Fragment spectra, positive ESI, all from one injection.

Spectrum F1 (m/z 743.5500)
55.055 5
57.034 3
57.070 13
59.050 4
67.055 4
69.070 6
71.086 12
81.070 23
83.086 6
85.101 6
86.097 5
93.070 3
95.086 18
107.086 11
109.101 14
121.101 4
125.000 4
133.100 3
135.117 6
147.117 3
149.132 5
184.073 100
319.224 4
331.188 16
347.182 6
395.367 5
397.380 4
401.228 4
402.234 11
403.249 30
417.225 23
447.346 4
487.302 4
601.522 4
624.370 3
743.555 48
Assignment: By mass alone: 109.101 C8H13+, 107.086 C8H11+, 95.086 C7H11+, 85.101 C6H13+, 83.086 C6H11+, 81.070 C6H9+, 71.086 C5H11+, 69.070 C5H9+, 57.070 C4H9+. Formula: undetermined. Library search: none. tR 448 s.

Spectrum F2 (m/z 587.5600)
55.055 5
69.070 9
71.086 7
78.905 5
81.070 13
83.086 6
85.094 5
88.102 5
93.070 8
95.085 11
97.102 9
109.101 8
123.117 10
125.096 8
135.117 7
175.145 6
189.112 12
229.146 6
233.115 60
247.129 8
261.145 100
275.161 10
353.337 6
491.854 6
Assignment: By mass alone: 123.117 C9H15+, 109.101 C8H13+, 97.102 C7H13+, 95.085 C7H11+, 93.070 C7H9+, 83.086 C6H11+, 81.070 C6H9+, 71.086 C5H11+, 69.070 C5H9+, 55.055 C4H7+. Formula: undetermined. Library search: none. tR 448 s.

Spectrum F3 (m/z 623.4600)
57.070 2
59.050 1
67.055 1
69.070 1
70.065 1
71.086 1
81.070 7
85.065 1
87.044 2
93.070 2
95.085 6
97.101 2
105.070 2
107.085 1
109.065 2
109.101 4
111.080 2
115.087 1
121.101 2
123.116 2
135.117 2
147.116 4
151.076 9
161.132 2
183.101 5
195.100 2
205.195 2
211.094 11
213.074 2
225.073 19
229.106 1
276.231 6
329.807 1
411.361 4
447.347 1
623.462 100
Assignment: By mass alone: 161.132 C12H17+, 147.116 C11H15+, 123.116 C9H15+, 115.087 C5H11N2O+, 109.101 C8H13+, 107.085 C8H11+, 105.070 C8H9+, 97.101 C7H13+, 95.085 C7H11+, 93.070 C7H9+, 87.044 C4H7O2+, 81.070 C6H9+, 71.086 C5H11+, 70.065 C4H8N+, 69.070 C5H9+, 67.055 C5H7+, 59.050 C3H7O+, 57.070 C4H9+. Formula: undetermined. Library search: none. tR 448 s.

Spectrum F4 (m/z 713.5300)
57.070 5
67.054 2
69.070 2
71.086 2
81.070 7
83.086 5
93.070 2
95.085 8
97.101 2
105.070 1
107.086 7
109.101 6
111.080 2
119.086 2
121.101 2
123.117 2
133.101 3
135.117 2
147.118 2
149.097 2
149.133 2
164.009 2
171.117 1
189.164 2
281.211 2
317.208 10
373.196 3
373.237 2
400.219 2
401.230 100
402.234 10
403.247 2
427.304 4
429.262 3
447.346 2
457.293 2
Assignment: By mass alone: 109.101 C8H13+, 107.086 C8H11+, 95.085 C7H11+, 83.086 C6H11+, 81.070 C6H9+, 57.070 C4H9+. Tentative formulas, best first: C39H73N2O9+ (score 0.23, explains 97%). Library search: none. tR 449 s.

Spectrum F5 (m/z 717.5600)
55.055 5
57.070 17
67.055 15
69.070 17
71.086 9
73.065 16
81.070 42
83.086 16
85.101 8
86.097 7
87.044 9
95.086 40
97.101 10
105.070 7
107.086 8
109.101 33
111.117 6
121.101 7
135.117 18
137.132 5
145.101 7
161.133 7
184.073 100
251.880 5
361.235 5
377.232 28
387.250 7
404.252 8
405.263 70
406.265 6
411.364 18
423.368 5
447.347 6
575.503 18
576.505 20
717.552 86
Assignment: By mass alone: 161.133 C12H17+, 145.101 C11H13+, 137.132 C10H17+, 111.117 C8H15+, 109.101 C8H13+, 107.086 C8H11+, 105.070 C8H9+, 97.101 C7H13+, 95.086 C7H11+, 87.044 C4H7O2+, 86.097 C5H12N+, 85.101 C6H13+, 83.086 C6H11+, 81.070 C6H9+, 73.065 C4H9O+, 71.086 C5H11+, 69.070 C5H9+, 67.055 C5H7+, 57.070 C4H9+, 55.055 C4H7+. Formula: undetermined. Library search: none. tR 449 s.

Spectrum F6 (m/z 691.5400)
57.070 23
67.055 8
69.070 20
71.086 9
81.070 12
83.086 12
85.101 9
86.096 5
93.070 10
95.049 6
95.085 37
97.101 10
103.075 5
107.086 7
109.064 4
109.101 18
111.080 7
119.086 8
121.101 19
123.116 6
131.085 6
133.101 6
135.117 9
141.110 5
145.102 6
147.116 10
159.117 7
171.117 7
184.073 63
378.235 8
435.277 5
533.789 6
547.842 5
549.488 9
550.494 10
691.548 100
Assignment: By mass alone: 171.117 C13H15+, 159.117 C12H15+, 147.116 C11H15+, 145.102 C11H13+, 131.085 C10H11+, 123.116 C9H15+, 119.086 C9H11+, 109.101 C8H13+, 107.086 C8H11+, 97.101 C7H13+, 95.085 C7H11+, 93.070 C7H9+, 86.096 C5H12N+, 85.101 C6H13+, 83.086 C6H11+, 81.070 C6H9+, 71.086 C5H11+, 69.070 C5H9+, 67.055 C5H7+, 57.070 C4H9+. Tentative formulas, best first: C37H76N2O7P+ (score 0.14, explains 100%). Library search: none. tR 450 s.

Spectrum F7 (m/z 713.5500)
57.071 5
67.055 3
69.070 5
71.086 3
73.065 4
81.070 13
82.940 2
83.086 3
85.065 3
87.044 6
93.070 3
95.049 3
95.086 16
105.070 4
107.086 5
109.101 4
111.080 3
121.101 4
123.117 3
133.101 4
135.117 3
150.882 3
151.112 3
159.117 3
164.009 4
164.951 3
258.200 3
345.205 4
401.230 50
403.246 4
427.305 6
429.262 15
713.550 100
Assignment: By mass alone: 159.117 C12H15+, 151.112 C10H15O+, 123.117 C9H15+, 109.101 C8H13+, 107.086 C8H11+, 105.070 C8H9+, 95.086 C7H11+, 93.070 C7H9+, 87.044 C4H7O2+, 85.065 C5H9O+, 83.086 C6H11+, 81.070 C6H9+, 73.065 C4H9O+, 71.086 C5H11+, 69.070 C5H9+, 67.055 C5H7+, 57.071 C4H9+. Formula: undetermined. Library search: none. tR 451 s.

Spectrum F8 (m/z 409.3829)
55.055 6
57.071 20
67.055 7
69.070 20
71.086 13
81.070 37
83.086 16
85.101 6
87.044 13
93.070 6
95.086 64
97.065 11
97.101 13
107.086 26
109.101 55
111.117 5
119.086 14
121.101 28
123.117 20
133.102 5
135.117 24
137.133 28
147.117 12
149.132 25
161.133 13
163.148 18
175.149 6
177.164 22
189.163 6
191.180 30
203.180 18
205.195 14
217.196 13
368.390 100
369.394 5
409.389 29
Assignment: Ion formula C30H49+; adduct and structure open. Estimated probability 1.00. tR 452 s.
Fragment ions: m/z 55.055 C4H7+; m/z 57.071 C4H9+; m/z 67.055 C5H7+; m/z 69.070 C5H9+; m/z 71.086 C5H11+; m/z 81.070 C6H9+; m/z 83.086 C6H11+; m/z 85.101 C6H13+; m/z 93.070 C7H9+; m/z 95.086 C7H11+; m/z 97.101 C7H13+; m/z 107.086 C8H11+; m/z 109.101 C8H13+; m/z 111.117 C8H15+; m/z 119.086 C9H11+; m/z 123.117 C9H15+; m/z 137.133 C10H17+; m/z 147.117 C11H15+; m/z 149.132 C11H17+; m/z 161.133 C12H17+; m/z 163.148 C12H19+; m/z 175.149 C13H19+; m/z 177.164 C13H21+; m/z 189.163 C14H21+; m/z 191.180 C14H23+; m/z 203.180 C15H23+; m/z 205.195 C15H25+; m/z 217.196 C16H25+

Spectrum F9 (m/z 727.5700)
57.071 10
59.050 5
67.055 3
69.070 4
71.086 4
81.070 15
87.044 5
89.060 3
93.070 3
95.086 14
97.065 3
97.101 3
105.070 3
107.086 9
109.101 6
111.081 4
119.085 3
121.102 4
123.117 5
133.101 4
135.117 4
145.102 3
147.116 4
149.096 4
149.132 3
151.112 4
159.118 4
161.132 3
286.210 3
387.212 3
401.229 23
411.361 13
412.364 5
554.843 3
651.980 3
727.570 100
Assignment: By mass alone: 161.132 C12H17+, 159.118 C12H15+, 149.132 C11H17+, 147.116 C11H15+, 145.102 C11H13+, 123.117 C9H15+, 119.085 C9H11+, 111.081 C7H11O+, 109.101 C8H13+, 107.086 C8H11+, 105.070 C8H9+, 97.101 C7H13+, 97.065 C6H9O+, 95.086 C7H11+, 93.070 C7H9+, 89.060 C4H9O2+, 87.044 C4H7O2+, 81.070 C6H9+, 71.086 C5H11+, 69.070 C5H9+, 67.055 C5H7+, 59.050 C3H7O+, 57.071 C4H9+. Formula: undetermined. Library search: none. tR 452 s.

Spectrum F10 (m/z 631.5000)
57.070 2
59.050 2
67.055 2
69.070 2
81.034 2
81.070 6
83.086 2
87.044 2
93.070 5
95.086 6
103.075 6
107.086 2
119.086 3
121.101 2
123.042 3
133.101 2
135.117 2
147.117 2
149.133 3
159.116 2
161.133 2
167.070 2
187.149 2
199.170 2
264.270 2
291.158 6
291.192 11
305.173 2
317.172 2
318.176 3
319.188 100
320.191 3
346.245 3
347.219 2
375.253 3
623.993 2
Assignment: By mass alone: 95.086 C7H11+, 93.070 C7H9+, 81.070 C6H9+. Formula: undetermined. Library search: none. tR 452 s.

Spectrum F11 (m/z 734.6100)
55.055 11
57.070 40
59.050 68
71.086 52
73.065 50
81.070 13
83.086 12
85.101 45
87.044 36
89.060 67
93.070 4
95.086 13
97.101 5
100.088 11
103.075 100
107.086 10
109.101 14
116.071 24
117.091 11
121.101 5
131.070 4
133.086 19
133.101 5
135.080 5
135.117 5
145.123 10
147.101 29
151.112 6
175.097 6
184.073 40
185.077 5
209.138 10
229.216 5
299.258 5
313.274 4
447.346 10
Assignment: By mass alone: 145.123 C8H17O2+, 116.071 C5H10NO2+, 109.101 C8H13+, 107.086 C8H11+, 97.101 C7H13+, 95.086 C7H11+, 89.060 C4H9O2+, 87.044 C4H7O2+, 85.101 C6H13+, 83.086 C6H11+, 81.070 C6H9+, 73.065 C4H9O+, 71.086 C5H11+, 59.050 C3H7O+, 57.070 C4H9+, 55.055 C4H7+. Formula: undetermined. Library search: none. tR 454 s.

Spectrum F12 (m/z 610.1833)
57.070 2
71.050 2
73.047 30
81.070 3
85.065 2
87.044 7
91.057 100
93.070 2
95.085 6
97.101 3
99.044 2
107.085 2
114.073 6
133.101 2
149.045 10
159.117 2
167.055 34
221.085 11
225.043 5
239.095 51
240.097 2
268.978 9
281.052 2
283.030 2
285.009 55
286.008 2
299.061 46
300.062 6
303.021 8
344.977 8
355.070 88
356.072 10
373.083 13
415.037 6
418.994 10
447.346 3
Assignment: Likely siloxane background ion. Estimated probability 0.95. tR 455 s.

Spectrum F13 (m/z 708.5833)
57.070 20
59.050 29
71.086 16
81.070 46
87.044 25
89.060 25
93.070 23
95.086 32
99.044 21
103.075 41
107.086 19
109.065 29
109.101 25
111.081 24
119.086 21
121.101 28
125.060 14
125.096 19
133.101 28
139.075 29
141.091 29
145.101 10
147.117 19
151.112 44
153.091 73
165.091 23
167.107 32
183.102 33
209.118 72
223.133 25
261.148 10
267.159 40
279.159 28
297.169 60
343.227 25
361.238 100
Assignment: By mass alone: 151.112 C10H15O+, 147.117 C11H15+, 145.101 C11H13+, 141.091 C8H13O2+, 125.096 C8H13O+, 119.086 C9H11+, 111.081 C7H11O+, 109.101 C8H13+, 107.086 C8H11+, 95.086 C7H11+, 93.070 C7H9+, 89.060 C4H9O2+, 87.044 C4H7O2+, 81.070 C6H9+, 71.086 C5H11+, 59.050 C3H7O+, 57.070 C4H9+. Formula: undetermined. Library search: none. tR 456 s.

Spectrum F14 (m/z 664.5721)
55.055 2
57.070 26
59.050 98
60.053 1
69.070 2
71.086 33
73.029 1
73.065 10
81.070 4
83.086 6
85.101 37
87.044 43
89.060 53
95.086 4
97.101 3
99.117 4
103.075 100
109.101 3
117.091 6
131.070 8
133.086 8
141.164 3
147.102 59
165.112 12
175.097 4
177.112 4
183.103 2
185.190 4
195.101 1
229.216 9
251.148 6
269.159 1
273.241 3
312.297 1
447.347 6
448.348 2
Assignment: By mass alone: 117.091 C6H13O2+, 89.060 C4H9O2+, 87.044 C4H7O2+, 85.101 C6H13+, 83.086 C6H11+, 73.065 C4H9O+, 71.086 C5H11+, 59.050 C3H7O+, 57.070 C4H9+. Tentative formulas, best first: C37H78NO8+ (score 0.41, explains 97%). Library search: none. tR 456 s.

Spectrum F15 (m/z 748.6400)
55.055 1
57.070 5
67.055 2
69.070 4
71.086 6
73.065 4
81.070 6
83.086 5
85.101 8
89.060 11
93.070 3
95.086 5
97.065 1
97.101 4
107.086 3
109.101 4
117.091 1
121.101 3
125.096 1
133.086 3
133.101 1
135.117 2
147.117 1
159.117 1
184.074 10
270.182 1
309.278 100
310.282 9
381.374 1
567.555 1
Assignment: By mass alone: 89.060 C4H9O2+, 85.101 C6H13+, 81.070 C6H9+, 71.086 C5H11+, 57.070 C4H9+. Formula: undetermined. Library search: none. tR 457 s.

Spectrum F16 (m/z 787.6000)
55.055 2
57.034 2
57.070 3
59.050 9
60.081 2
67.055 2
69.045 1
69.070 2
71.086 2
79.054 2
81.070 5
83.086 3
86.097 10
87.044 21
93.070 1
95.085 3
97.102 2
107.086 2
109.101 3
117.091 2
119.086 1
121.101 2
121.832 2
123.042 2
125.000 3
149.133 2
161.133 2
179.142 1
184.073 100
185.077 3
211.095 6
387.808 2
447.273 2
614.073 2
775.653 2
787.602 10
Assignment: Tentative composition C44H85NO8P+. What was isolated is the M+1 isotope of that ion. Estimated probability 0.87. tR 457 s.

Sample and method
Organism: Homo sapiens
Instrument: Q Exactive
Preparation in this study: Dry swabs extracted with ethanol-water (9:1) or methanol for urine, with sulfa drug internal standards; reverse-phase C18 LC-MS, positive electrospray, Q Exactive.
Material: oral cavity
Clinical group: healthy
Extract: ethanol-water (9:1)
Method: C18 positive ESI, Q Exactive
Project: Amerindians UrbanizationGradient
Tags: feces, urine, skin, urban
